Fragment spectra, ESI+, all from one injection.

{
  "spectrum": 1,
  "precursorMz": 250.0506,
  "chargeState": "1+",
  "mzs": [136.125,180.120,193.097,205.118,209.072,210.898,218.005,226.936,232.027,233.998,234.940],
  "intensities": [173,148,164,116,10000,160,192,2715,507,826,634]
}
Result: Reads as inorganic or metal-containing ion. This scan alone may not settle the call. Estimated probability 0.78. tR 744 s. CE 35.

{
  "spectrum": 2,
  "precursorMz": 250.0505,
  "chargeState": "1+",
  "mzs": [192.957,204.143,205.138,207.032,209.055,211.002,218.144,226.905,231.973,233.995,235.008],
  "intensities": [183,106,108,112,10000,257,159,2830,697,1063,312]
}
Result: Reads as inorganic or metal-containing ion. This scan alone may not settle the call. Estimated probability 0.78. tR 749 s. CE 35.

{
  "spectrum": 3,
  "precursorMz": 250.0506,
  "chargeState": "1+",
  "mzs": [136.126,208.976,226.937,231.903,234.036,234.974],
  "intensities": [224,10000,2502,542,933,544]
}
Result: Reads as inorganic or metal-containing ion. This scan alone may not settle the call. Estimated probability 0.78. tR 736 s. CE 35.

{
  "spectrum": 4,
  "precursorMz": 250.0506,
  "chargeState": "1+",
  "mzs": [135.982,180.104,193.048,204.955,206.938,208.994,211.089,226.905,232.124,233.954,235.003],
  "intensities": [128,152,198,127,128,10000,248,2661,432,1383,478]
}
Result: Reads as inorganic or metal-containing ion. This scan alone may not settle the call. Estimated probability 0.78. tR 762 s. CE 35.

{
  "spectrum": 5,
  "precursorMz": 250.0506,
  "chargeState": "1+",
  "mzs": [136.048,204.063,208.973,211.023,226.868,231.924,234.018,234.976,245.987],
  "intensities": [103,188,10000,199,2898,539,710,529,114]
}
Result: Reads as inorganic or metal-containing ion. Estimated probability 0.65. tR 767 s. CE 35.

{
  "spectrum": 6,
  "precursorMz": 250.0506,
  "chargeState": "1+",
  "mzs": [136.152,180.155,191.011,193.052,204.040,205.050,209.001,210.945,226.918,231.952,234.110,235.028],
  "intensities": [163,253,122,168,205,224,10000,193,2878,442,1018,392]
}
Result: Reads as inorganic or metal-containing ion. This scan alone may not settle the call. Estimated probability 0.78. tR 772 s. CE 35.

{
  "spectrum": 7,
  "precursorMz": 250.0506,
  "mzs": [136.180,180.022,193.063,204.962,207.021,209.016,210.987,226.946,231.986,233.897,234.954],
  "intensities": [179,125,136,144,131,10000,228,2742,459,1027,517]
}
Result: Reads as inorganic or metal-containing ion. This scan alone may not settle the call. Estimated probability 0.78. tR 759 s. CE 35.

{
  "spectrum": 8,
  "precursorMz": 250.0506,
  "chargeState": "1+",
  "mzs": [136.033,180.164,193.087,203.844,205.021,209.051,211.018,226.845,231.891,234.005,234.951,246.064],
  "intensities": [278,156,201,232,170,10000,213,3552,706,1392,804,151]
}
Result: Reads as inorganic or metal-containing ion. This scan alone may not settle the call. Estimated probability 0.78. tR 733 s. CE 35.

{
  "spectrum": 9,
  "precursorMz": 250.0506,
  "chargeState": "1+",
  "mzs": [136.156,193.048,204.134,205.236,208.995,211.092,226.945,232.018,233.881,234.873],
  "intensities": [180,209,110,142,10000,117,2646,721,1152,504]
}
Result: Reads as inorganic or metal-containing ion. This scan alone may not settle the call. Estimated probability 0.78. tR 770 s. CE 35.

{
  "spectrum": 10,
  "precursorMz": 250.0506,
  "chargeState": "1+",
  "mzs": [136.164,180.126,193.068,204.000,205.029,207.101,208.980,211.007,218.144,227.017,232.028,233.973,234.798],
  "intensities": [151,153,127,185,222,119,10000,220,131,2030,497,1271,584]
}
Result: Reads as inorganic or metal-containing ion. This scan alone may not settle the call. Estimated probability 0.78. tR 764 s. CE 35.

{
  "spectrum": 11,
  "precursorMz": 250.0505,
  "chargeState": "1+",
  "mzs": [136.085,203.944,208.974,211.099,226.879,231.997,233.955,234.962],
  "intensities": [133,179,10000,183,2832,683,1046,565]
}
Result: Reads as inorganic or metal-containing ion. Estimated probability 0.80. tR 731 s. CE 35.

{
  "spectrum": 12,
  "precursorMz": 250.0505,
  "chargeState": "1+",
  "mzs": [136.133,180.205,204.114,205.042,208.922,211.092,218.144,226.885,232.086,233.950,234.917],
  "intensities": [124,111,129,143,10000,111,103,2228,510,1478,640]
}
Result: Reads as inorganic or metal-containing ion. Estimated probability 0.65. tR 746 s. CE 35.

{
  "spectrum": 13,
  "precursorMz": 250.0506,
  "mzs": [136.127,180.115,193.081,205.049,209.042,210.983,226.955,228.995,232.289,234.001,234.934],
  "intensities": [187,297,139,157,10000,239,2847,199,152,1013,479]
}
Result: Reads as inorganic or metal-containing ion. This scan alone may not settle the call. Estimated probability 0.78. tR 728 s. CE 35.

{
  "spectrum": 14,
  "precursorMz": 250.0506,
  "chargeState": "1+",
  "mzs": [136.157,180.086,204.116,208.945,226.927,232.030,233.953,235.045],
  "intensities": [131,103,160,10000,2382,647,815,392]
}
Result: Reads as inorganic or metal-containing ion. This scan alone may not settle the call. Estimated probability 0.78. tR 741 s. CE 35.

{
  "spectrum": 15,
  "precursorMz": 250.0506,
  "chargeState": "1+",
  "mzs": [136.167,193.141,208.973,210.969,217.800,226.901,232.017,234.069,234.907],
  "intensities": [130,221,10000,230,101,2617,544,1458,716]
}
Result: Reads as inorganic or metal-containing ion. Estimated probability 0.65. tR 739 s. CE 35.

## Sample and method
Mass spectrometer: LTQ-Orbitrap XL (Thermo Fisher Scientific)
Run details: a blank or control run
Study: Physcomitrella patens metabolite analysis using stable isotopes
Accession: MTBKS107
